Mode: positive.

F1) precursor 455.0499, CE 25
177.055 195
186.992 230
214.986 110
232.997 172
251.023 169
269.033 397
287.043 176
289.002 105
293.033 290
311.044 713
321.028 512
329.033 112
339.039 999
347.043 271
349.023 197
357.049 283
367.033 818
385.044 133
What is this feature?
Reads as metal adduct ion. Confidence 0.62.

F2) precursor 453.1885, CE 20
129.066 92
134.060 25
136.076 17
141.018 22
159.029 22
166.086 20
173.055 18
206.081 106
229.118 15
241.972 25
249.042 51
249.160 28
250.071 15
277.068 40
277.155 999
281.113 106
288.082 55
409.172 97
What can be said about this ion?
C21H29N2O9+; most likely C21H28N2O9 as [M+H]+. No structure assigned. A better scan would help confirm this. Confidence 0.84.
Peak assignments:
  281.113 C13H17N2O5+ (loss of C8H12O4)
  277.155 C15H21N2O3+ (loss of C6H8O6)
  206.081 C11H12NO3+
  129.066 C5H9N2O2+
Possible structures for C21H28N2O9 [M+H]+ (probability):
  CC(C)CC1NC(=O)C(Cc2ccc(OC3OC(C(=O)O)C(O)C(O)C3O)cc2)NC1=O (in silico): 0.17
  something else: 0.83

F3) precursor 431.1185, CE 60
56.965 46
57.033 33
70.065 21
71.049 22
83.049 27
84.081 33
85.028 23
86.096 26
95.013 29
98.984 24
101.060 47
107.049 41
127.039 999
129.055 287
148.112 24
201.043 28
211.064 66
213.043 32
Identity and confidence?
Best ion formula, uncertain: C18H23O12+. Confidence 0.74.
Peak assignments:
  129.055 C6H9O3+
  127.039 C6H7O3+
  107.049 C7H7O+
  101.060 C5H9O2+

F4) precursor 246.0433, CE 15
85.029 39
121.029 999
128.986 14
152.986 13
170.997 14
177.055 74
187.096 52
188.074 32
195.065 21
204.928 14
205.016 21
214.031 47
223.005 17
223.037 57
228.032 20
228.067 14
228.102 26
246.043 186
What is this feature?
Best ion formula, uncertain: C9H12NO5S+. Confidence 0.67.
Peak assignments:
  246.043 precursor
  121.029 C7H5O2+ (loss of C2H7NO3S)

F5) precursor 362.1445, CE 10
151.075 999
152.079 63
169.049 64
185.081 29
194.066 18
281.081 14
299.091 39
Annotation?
Formula candidates: C15H24NO9+ (73% of fragment height). If C15H24NO9+: fragment formulas: 169.049 C8H9O4+, 151.075 C9H11O2+.

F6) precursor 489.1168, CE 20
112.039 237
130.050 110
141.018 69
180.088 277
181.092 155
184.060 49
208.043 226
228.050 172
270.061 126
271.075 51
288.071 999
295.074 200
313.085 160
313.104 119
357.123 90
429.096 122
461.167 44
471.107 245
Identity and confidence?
Mass differences fit H2O to 471.107, C2H4O2 to 429.096, C6H8O6 to 313.085. Small ions: 130.050 C5H8NO3+, 112.039 C5H6NO2+.

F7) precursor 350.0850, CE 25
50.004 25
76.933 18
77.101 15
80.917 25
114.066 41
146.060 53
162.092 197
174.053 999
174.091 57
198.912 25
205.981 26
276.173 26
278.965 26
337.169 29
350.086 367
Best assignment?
Tentatively Acetaminophen glucuronide, CC(=O)Nc1ccc(OC2OC(C(=O)O)C(O)C(O)C2O)cc1 or a related isomer (C14H17NO8, [M+Na]+). Confidence 0.54.
Peak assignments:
  350.086 precursor
  174.091 C11H12NO+ (loss of C3H5NaO7)
  174.053 C8H9NNaO2+ (loss of C6H8O6)
  162.092 C10H12NO+ (loss of C4H5NaO7)
  146.060 C9H8NO+
Possible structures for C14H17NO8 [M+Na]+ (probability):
  Acetaminophen glucuronide, CC(=O)Nc1ccc(OC2OC(C(=O)O)C(O)C(O)C2O)cc1: 0.54
  something else: 0.46

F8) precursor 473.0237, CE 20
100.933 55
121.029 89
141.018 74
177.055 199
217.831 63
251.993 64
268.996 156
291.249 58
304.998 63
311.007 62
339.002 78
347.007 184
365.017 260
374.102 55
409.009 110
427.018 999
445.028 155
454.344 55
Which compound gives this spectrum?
Formula candidates: C17H14ClN2O12+ (72% of fragment height); C14H17O16S+ (72% of fragment height); C22H18BrO7+ (68% of fragment height). Mass differences fit CO to 445.028, CH2O2 to 427.018, CH2O2 + H2O to 409.009. Small ions: 141.018 C6H5O4+.

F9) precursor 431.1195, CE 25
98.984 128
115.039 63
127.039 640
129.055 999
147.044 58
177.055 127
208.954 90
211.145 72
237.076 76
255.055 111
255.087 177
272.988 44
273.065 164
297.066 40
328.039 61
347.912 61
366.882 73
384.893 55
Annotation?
Best ion formula, uncertain: C18H23O12+. A better scan would help confirm this. Confidence 0.73.
Peak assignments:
  272.988 C9H5O10+ (loss of C9H18O2)
  255.087 C12H15O6+ (loss of C6H8O6)
  237.076 C12H13O5+ (loss of C6H10O7)
  177.055 C10H9O3+
  147.044 C9H7O2+
  129.055 C6H9O3+
  127.039 C6H7O3+
  115.039 C5H7O3+

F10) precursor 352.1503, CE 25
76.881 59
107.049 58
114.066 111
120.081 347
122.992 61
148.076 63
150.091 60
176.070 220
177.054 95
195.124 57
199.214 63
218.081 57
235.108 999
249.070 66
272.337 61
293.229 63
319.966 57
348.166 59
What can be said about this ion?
Best ion formula, uncertain: C16H22N3O6+. Confidence 0.70.
Peak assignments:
  235.108 C12H15N2O3+ (loss of C4H7NO3)
  218.081 C12H12NO3+ (loss of C4H10N2O3)
  177.054 C10H9O3+ (loss of C6H13N3O3)
  176.070 C10H10NO2+ (loss of C6H12N2O4)
  150.091 C9H12NO+
  148.076 C9H10NO+
  122.992 C2H3O6+
  120.081 C8H10N+
  114.066 C4H8N3O+
  107.049 C7H7O+

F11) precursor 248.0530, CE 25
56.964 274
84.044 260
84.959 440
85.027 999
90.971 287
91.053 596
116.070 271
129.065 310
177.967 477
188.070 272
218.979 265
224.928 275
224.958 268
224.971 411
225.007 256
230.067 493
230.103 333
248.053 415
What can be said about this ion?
Best ion formula, uncertain: C10H11NNaO5+. Another ion of the same compound would help confirm this.

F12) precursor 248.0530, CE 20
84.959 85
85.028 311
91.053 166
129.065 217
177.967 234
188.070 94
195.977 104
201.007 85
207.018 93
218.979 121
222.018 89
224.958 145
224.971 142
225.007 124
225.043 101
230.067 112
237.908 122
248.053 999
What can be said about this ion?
Best ion formula, uncertain: C10H11NNaO5+. Another ion of the same compound would help confirm this.

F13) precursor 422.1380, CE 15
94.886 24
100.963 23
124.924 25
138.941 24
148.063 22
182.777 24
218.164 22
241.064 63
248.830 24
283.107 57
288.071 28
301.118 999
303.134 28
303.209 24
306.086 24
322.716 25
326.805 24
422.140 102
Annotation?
Ion formula C19H24N3O6S+; adduct and structure open. A better scan would help confirm this. Confidence 0.94.
Peak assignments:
  422.140 precursor
  301.118 C16H17N2O4+ (loss of C3H7NO2S)
  283.107 C16H15N2O3+ (loss of C3H9NO3S)

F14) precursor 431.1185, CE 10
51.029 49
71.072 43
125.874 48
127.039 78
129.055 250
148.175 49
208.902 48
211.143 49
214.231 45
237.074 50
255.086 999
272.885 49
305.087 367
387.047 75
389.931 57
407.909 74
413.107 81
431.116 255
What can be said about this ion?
Best ion formula, uncertain: C18H23O12+. A better scan would help confirm this. Confidence 0.73.
Peak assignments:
  431.116 precursor
  305.087 C12H17O9+ (loss of C6H6O3)
  255.086 C12H15O6+ (loss of C6H8O6)
  129.055 C6H9O3+
  127.039 C6H7O3+

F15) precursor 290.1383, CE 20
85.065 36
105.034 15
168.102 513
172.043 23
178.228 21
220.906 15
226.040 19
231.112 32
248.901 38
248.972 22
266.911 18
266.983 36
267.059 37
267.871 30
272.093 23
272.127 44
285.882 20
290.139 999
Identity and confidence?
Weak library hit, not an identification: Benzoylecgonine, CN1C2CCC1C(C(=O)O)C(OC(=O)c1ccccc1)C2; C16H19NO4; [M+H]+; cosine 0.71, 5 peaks. Formula candidates: C16H20NO4+ (31% of fragment height). Small ions: 168.102 C9H14NO2+, 85.065 C5H9O+.

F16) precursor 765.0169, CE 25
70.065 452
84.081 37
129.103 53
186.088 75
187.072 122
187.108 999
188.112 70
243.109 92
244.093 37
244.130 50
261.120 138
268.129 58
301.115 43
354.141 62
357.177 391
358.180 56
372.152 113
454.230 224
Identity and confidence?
Small ions: 129.103 C6H13N2O+, 70.065 C4H8N+.

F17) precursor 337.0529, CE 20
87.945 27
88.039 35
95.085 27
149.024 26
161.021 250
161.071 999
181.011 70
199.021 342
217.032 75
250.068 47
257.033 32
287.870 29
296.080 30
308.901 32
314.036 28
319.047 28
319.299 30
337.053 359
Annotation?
Best ion formula, uncertain: C13H14NaO9+.

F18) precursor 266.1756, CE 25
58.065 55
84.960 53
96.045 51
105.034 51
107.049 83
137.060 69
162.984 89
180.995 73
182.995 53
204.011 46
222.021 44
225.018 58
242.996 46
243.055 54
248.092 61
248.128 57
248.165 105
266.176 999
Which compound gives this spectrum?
Ion formula C15H24NO3+; adduct and structure open.

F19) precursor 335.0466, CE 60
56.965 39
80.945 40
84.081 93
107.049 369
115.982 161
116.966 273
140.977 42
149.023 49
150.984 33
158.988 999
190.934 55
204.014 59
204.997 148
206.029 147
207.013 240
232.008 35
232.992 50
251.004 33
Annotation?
Small ions: 107.049 C7H7O+, 84.081 C5H10N+.

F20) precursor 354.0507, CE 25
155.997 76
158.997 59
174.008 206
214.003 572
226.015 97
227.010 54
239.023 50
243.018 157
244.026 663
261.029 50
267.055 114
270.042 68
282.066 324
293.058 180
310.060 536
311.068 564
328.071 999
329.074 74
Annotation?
Reads as metal adduct ion. Confidence 0.78.

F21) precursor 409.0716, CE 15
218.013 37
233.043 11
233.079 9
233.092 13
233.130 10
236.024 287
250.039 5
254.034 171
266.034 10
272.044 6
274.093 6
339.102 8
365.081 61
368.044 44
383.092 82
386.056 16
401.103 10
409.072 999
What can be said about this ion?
Mass differences fit CO2 to 365.081.

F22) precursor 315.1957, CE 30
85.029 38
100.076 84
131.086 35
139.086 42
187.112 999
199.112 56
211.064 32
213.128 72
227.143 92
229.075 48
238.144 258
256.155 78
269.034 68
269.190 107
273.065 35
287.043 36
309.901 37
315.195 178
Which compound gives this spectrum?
Likely CC(C)c1ccc2c(c1)C(=O)CC1C(C)(C(=O)O)CCCC21C or a close isomer (C20H26O3, [M+H]+). Confidence 0.74.
Peak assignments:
  315.195 precursor
  269.190 C19H25O+ (loss of CH2O2)
  227.143 C16H19O+ (loss of C4H8O2)
  213.128 C15H17O+ (loss of C5H10O2)
  199.112 C14H15O+ (loss of C6H12O2)
  187.112 C13H15O+ (loss of C7H12O2)
Possible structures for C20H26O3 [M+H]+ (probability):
  CC(C)c1ccc2c(c1)C(=O)CC1C(C)(C(=O)O)CCCC21C: 0.43
  something else: 0.57

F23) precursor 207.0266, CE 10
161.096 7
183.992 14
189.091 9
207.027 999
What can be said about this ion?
Best ion formula, uncertain: C8H8NaO5+. A better scan would help confirm this.

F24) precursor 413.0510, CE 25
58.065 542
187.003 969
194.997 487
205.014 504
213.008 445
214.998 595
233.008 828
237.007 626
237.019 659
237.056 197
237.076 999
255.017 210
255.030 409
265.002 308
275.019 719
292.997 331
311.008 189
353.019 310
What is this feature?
Mass differences fit C6H8O6 to 237.019. Small ions: 58.065 C3H8N+.

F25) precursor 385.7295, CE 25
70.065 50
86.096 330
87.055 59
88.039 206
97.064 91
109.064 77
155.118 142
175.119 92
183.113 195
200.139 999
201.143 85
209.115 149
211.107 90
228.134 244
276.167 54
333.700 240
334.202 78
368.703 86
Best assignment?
Small ions: 97.064 C6H9O+, 88.039 C3H6NO2+, 86.096 C5H12N+.

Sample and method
Study organism: Homo sapiens
Project: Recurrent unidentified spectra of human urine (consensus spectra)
